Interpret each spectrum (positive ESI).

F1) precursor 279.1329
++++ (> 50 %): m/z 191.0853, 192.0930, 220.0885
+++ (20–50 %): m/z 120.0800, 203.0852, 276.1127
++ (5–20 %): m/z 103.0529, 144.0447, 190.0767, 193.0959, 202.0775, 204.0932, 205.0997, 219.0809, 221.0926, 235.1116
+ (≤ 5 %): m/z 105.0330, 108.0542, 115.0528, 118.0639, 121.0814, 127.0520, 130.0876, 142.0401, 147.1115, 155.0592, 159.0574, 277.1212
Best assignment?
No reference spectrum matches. Ranked ion formulas (unconfirmed): C19H19O2+ 0.15. RT = 332 s

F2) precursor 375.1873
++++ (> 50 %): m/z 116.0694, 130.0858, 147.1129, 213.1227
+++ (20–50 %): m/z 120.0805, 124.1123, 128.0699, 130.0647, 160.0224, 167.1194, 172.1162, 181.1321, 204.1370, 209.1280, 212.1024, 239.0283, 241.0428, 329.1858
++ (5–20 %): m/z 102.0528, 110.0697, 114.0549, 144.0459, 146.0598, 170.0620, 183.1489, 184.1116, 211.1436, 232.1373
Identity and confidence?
Tentative composition C20H27N2O5+. Estimated probability 0.61. RT = 335 s.
Annotated peaks: 329.1858 C19H25N2O3+ (CH2O2 lost); 213.1227 C10H17N2O3+ (C10H10O2 lost); 211.1436 C11H19N2O2+ (C9H8O3 lost); 209.1280 C11H17N2O2+ (C9H10O3 lost); 204.1370 C13H18NO+ (C7H9NO4 lost); 184.1116 C13H14N+ (C7H13NO5 lost); 183.1489 C10H19N2O+ (C10H8O4 lost); 181.1321 C10H17N2O+ (C10H10O4 lost); 160.0224 C5H6NO5+; 147.1129 C6H15N2O2+; 146.0598 C9H8NO+; 130.0858 C6H12NO2+; 130.0647 C9H8N+; 128.0699 C6H10NO2+; 124.1123 C8H14N+; 116.0694 C5H10NO2+; 114.0549 C5H8NO2+; 102.0528 C4H8NO2+

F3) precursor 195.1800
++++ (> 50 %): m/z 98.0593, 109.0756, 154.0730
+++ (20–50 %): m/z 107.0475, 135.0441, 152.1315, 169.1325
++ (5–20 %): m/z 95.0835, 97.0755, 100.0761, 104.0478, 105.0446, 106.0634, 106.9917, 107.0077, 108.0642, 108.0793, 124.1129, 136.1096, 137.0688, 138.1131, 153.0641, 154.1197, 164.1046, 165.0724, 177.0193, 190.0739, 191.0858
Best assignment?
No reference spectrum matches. No formula scored well. RT = 336 s

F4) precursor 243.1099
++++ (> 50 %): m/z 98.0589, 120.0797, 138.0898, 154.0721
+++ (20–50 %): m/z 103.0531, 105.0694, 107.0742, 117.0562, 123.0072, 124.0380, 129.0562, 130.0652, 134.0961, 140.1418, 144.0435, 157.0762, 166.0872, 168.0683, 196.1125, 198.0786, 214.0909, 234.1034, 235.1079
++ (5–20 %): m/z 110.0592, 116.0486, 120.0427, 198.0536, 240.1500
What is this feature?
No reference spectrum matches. Ranked ion formulas (unconfirmed): C14H15N2O2+ 0.50. Precursor loses C2H7N to 198.0536. RT = 337 s

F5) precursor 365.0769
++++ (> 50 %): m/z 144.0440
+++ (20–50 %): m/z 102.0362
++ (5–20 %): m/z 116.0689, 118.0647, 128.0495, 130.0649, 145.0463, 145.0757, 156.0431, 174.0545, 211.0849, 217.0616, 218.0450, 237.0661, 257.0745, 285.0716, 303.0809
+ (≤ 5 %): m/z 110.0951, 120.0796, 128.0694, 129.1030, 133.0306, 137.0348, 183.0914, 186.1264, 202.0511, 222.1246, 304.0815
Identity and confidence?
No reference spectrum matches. Ranked ion formulas (unconfirmed): C16H17N2O6S+ 0.25. Fragments with one fitting formula: 116.0689 C5H10NO2+. RT = 340 s

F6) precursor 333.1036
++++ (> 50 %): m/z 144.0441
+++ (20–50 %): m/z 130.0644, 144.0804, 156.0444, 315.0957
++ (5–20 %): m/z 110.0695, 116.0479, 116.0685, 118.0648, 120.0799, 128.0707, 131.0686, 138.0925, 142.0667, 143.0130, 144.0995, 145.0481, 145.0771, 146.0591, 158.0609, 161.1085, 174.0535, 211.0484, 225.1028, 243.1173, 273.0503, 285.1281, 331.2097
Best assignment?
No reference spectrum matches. Ranked ion formulas (unconfirmed): C17H15F2N2O3+ 0.69; C16H17N2O6+ 0.28. Top candidate: [M+H]+ of C17H14F2N2O3. Under C17H15F2N2O3+: peaks explained: 315.0957 C17H13F2N2O2+, 128.0707 C6H10NO2+, 116.0685 C5H10NO2+, 116.0479 C8H6N+. Precursor loses H2O to 315.0957. RT = 342 s

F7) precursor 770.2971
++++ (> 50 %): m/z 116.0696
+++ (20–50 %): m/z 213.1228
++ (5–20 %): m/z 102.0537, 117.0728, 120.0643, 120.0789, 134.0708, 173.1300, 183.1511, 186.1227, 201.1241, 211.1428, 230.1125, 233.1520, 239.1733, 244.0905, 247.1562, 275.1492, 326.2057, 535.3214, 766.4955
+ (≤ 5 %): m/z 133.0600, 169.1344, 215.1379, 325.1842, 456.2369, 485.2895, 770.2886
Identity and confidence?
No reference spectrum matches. No formula scored well. Fragments with one fitting formula: 120.0643 C4H10NO3+, 116.0696 C5H10NO2+, 102.0537 C4H8NO2+. RT = 346 s

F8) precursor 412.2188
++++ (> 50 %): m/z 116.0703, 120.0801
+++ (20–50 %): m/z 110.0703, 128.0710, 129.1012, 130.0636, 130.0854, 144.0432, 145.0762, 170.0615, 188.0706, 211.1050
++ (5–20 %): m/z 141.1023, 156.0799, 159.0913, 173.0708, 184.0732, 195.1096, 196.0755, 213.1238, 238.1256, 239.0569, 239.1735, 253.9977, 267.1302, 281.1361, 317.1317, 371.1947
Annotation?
Likely formula C23H29N3O4 ([M+H]+, ion C23H30N3O4+). Class: Carboxylic acids and derivatives. A better scan would help confirm this. Estimated probability 0.84. RT = 355 s.
Annotated peaks: 371.1947 C21H27N2O4+ (C2H3N lost); 267.1302 C13H19N2O4+ (C10H11N lost); 239.1735 C13H23N2O2+ (C10H7NO2 lost); 211.1050 C10H15N2O3+; 196.0755 C13H10NO+; 195.1096 C10H15N2O2+; 188.0706 C11H10NO2+; 184.0732 C12H10NO+; 173.0708 C10H9N2O+; 159.0913 C10H11N2+; 156.0799 C11H10N+; 145.0762 C9H9N2+; 144.0432 C9H6NO+; 141.1023 C7H13N2O+; 130.0854 C6H12NO2+; 130.0636 C9H8N+; 129.1012 C6H13N2O+; 128.0710 C6H10NO2+; 116.0703 C5H10NO2+; 110.0703 C5H8N3+

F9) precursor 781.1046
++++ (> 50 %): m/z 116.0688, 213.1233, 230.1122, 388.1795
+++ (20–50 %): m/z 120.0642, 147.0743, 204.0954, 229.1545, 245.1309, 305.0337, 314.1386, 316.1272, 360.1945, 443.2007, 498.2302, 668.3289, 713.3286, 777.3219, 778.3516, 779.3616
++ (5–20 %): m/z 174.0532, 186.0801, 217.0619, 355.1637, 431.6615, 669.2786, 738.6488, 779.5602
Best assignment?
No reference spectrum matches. No formula scored well. Fragments with one fitting formula: 147.0743 C5H11N2O3+, 120.0642 C4H10NO3+, 116.0688 C5H10NO2+. RT = 362 s

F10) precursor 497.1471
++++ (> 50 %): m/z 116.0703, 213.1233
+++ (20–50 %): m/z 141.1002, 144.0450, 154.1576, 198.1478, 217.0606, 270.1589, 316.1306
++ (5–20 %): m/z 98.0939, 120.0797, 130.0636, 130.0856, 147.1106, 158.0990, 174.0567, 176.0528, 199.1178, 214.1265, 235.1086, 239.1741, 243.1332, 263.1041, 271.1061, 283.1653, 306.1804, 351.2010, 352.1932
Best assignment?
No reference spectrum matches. No formula scored well. Fragments with one fitting formula: 154.1576 C10H20N+, 147.1106 C6H15N2O2+, 116.0703 C5H10NO2+. RT = 364 s

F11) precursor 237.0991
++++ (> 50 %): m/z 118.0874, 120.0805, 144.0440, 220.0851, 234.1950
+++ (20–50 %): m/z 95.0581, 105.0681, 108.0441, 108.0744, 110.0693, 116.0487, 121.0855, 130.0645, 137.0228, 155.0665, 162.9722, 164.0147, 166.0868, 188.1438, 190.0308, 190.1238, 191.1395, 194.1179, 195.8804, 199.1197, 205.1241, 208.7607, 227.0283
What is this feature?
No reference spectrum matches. No formula scored well. Fragments with one fitting formula: 118.0874 C5H12NO2+. RT = 365 s

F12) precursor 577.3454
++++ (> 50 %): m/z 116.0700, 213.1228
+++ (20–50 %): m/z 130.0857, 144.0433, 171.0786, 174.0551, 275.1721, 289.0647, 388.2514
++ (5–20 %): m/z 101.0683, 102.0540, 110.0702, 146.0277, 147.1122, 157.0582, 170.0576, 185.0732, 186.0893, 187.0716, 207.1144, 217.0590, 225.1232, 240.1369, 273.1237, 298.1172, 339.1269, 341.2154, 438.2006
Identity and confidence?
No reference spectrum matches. No formula scored well. Fragments with one fitting formula: 116.0700 C5H10NO2+, 102.0540 C4H8NO2+. RT = 367 s

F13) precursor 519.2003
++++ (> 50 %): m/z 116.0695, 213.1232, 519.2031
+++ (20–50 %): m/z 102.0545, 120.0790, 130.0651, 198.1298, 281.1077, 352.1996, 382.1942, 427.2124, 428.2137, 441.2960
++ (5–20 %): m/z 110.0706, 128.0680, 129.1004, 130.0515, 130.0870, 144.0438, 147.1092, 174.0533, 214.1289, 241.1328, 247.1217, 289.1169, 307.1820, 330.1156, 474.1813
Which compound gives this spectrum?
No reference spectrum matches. No formula scored well. Precursor loses CH3NO to 474.1813. Fragments with one fitting formula: 116.0695 C5H10NO2+, 102.0545 C4H8NO2+. RT = 367 s

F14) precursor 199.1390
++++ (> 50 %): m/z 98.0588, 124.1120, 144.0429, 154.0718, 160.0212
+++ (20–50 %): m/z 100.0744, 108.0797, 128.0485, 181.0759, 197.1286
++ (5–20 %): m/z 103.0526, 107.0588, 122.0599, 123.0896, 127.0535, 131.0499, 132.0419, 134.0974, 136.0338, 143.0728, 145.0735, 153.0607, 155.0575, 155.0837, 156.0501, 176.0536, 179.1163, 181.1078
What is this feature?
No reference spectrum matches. No formula scored well. Fragments with one fitting formula: 124.1120 C8H14N+. RT = 370 s

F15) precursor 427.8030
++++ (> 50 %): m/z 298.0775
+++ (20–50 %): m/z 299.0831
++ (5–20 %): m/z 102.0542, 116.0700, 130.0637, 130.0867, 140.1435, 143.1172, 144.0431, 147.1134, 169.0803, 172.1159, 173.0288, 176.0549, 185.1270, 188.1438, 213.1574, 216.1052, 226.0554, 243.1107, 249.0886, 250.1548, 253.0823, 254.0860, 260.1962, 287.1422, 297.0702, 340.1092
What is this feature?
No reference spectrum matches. No formula scored well. Fragments with one fitting formula: 140.1435 C9H18N+, 116.0700 C5H10NO2+, 102.0542 C4H8NO2+. RT = 371 s

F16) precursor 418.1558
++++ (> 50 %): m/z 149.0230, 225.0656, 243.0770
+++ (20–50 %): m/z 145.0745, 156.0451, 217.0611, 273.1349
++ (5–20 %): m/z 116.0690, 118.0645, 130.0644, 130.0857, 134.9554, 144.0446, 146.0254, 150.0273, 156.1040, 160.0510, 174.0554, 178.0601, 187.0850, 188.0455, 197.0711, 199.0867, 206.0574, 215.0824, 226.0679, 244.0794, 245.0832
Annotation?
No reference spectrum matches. Ranked ion formulas (unconfirmed): C24H24N3O2S+ 0.17. Fragments with one fitting formula: 116.0690 C5H10NO2+. RT = 372 s

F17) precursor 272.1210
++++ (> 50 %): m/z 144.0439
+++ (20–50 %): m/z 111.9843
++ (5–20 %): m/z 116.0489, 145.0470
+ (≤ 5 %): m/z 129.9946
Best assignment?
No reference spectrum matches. Ranked ion formulas (unconfirmed): C11H18N3O5+ 0.10. RT = 413 s

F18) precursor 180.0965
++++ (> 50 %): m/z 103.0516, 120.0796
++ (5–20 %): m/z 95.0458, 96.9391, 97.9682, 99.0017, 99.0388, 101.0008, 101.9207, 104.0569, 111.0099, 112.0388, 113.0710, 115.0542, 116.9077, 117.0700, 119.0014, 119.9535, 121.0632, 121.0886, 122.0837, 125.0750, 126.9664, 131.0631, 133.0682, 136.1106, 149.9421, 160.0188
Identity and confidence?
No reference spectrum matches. No formula scored well. Fragments with one fitting formula: 113.0710 C5H9N2O+. RT = 413 s

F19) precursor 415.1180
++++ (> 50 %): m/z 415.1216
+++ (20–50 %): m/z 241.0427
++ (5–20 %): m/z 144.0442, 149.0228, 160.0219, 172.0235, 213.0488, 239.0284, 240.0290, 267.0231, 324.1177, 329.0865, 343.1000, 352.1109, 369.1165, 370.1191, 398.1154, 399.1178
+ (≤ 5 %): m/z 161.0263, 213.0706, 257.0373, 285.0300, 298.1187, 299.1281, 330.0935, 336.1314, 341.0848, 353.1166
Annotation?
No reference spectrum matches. No formula scored well. Precursor loses CH2O2 to 369.1165. RT = 438 s

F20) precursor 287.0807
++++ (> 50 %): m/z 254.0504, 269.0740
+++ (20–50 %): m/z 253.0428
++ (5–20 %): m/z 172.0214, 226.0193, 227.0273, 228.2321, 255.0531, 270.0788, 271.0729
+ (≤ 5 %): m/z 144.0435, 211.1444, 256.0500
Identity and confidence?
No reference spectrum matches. Ranked ion formulas (unconfirmed): C9H16N2NaO7+ 0.47; C15H15N2O2S+ 0.09. RT = 483 s

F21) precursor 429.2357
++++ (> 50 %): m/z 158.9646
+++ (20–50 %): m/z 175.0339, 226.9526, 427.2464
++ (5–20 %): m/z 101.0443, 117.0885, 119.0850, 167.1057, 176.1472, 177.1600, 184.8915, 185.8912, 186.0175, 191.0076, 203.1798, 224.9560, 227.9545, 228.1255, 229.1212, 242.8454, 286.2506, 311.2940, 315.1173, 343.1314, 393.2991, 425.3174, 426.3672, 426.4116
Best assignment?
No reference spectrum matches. No formula scored well. RT = 867 s

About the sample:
Organism: Photorhabdus or Xenorhabdus
Mass spectrometer: impact
Preparation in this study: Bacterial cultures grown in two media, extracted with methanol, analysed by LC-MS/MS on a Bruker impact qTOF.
Method: Bruker impact qTOF LC-MS/MS
Extract: methanol
Material: bacterial culture extract
Data set: PhotoXeno Thai screen
Keywords: Thailand, Bacteria, Xenorhabdus, Photorhabdus
MassIVE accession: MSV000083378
